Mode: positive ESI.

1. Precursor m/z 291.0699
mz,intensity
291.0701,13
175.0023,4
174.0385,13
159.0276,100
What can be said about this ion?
[M+Na]+ of C10H12N4O5, probably Inosine, O=c1nc[nH]c2c1ncn2C1OC(CO)C(O)C1O. Class: Purine nucleosides. Confidence 0.81. Retention time: 1.1 min.
Candidates for C10H12N4O5 [M+Na]+, with the chance of each: Inosine, O=c1nc[nH]c2c1ncn2C1OC(CO)C(O)C1O (0.81); something else (0.19)
Fragment ions: 291.0701 = precursor; 174.0385 = C4H6N4O4+•; 159.0276 = C5H4N4NaO+

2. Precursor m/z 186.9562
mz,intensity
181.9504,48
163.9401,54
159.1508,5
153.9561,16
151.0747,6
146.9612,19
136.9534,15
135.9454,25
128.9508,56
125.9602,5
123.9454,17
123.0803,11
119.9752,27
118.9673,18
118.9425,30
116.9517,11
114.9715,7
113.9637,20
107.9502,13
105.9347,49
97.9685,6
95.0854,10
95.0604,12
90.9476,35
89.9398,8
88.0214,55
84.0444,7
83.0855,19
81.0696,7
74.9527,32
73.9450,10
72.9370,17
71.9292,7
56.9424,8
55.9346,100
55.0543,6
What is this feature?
Likely inorganic or metal-containing ion. Confidence 0.80. Retention time: 1.1 min.

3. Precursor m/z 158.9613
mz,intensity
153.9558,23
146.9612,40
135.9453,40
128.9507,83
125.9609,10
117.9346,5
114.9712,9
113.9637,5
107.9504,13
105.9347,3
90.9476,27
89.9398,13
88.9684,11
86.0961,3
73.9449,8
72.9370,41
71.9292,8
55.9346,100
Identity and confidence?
Likely inorganic or metal-containing ion. Confidence 0.80. Retention time: 1.1 min.

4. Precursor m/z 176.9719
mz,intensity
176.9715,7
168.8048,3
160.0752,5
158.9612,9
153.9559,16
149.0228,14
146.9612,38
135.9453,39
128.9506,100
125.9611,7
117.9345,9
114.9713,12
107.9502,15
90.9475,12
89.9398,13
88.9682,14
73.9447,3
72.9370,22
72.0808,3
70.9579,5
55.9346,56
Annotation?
Likely inorganic or metal-containing ion. Confidence 0.80. Retention time: 1.1 min.

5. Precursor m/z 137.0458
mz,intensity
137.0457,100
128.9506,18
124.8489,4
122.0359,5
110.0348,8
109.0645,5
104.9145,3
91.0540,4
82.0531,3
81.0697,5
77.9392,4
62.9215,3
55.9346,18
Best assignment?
Ion C5H5N4O+, likely [M+H]+ of C5H4N4O; structure open. Retention time: 1.2 min.

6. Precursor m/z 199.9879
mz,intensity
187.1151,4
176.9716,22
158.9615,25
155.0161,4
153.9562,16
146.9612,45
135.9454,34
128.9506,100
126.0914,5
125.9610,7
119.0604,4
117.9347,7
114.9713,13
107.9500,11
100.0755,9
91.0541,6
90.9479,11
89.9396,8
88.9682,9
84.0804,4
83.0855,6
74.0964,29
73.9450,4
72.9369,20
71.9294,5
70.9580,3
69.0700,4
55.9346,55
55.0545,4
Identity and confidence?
Likely inorganic or metal-containing ion. Confidence 0.80. Retention time: 1.2 min.

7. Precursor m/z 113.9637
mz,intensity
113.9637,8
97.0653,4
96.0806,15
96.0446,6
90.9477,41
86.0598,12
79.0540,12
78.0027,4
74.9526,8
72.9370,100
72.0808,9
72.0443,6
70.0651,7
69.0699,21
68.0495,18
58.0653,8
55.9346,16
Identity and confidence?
Probably not a sample metabolite as such: iron adduct ion, FeC2H4NO+. Confidence 0.97. Retention time: 1.2 min.

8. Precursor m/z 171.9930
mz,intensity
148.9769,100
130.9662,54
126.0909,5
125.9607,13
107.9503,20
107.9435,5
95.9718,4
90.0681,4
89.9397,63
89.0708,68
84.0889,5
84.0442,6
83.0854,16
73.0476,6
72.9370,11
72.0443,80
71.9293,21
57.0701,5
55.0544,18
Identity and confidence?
Likely inorganic or metal-containing ion. Confidence 0.80. Retention time: 1.3 min.

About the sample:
Species: Mus musculus
Instrument: Q Exactive
Study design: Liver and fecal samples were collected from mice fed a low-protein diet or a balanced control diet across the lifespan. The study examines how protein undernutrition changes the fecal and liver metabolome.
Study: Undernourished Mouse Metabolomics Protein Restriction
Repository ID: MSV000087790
